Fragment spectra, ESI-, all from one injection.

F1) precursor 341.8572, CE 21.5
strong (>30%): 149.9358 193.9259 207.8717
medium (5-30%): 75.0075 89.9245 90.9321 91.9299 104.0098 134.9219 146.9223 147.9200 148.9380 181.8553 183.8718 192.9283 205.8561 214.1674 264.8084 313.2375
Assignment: Likely inorganic or metal-containing ion. (p = 0.80). RT = 40.8 min

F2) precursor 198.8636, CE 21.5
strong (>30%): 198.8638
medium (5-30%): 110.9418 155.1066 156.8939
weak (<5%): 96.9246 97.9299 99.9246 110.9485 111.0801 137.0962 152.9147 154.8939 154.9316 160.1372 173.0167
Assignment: Likely inorganic or metal-containing ion. (p = 0.80). RT = 40.8 min

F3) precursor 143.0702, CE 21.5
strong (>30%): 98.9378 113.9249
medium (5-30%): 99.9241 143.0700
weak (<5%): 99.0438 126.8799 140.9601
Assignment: Likely inorganic or metal-containing ion. (p = 0.80) The spectrum may be mixed. RT = 40.8 min

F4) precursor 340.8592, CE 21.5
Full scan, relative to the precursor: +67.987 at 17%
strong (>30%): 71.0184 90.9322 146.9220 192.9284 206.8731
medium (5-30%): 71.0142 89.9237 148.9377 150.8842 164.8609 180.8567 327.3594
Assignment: Likely inorganic or metal-containing ion. (p = 0.80). RT = 40.8 min

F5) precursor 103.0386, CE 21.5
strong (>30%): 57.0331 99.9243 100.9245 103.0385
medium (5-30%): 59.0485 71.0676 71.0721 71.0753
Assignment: Losses from the precursor: CH2O2 to 57.0331. The spectrum may be mixed. RT = 40.8 min

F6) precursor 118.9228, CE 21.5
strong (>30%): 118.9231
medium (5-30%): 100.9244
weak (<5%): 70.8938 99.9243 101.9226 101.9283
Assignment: Likely inorganic or metal-containing ion. (p = 0.80) The spectrum may be mixed. RT = 40.8 min

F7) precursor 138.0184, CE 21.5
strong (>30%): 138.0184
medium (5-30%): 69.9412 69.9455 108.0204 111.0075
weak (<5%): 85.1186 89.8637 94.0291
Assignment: Likely inorganic or metal-containing ion. (p = 0.80). RT = 40.8 min

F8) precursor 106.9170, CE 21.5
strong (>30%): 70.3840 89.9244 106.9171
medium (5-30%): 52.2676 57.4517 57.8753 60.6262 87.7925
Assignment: Likely inorganic or metal-containing ion. This scan alone may not settle the call. (p = 0.78). RT = 40.8 min

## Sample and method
Source: Solanum lycopersicum
MS platform: Thermo Q Exactive Plus Orbitrap
Extract: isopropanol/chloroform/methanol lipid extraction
Treatment: control (no waterlogging)
Strain: Moneymaker
Method: C30 reversed phase, negative mode
Material: roots
Sample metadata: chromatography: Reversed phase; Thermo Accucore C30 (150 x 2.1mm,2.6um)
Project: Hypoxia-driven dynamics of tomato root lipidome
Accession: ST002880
